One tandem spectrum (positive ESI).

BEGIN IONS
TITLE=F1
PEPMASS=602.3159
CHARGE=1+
70.065 88 C4H8N+
72.081 100 C4H10N+
84.044 37 C4H6NO+
84.081 16 C5H10N+
86.097 45 C5H12N+
101.071 50 C4H9N2O+
102.055 10 C4H8NO2+
110.071 11 C5H8N3+
129.102 8 C6H13N2O+
132.077 10 C4H10N3O2+
132.102 27 C6H14NO2+
147.113 7 C6H15N2O2+
148.061 11 C5H10NO4+
169.097 7 C8H13N2O2+
183.150 9 C10H19N2O+
197.093 11 C9H13N2O3+
212.103 9 C9H14N3O3+
214.119 18 C9H16N3O3+
226.082 10 C9H12N3O4+
230.114 9 C9H16N3O4+
240.098 6 C10H14N3O4+
241.082 6 C10H13N2O5+
243.109 9
258.109 12 C10H16N3O5+
332.145 7 C13H22N3O7+
342.177 10
371.193 14 C16H27N4O6+
389.204 7 C16H29N4O7+
END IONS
Tentative composition C25H44N7O10+. This ion alone may not settle the call. (p = 0.62). Observed at 119 s.

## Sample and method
Source: Lactobacillus rhamnosus
Acquired on: Q Exactive
Preparation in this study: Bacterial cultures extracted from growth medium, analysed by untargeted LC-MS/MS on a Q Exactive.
Material: bacterial culture
Strain: G000195375 | Lacticaseibacillus rhamnosus ATCC 8530
Time: 72 h
Treatment: bile acids added
Project: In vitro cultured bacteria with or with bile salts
Keywords: Bile acids, Mono-culture
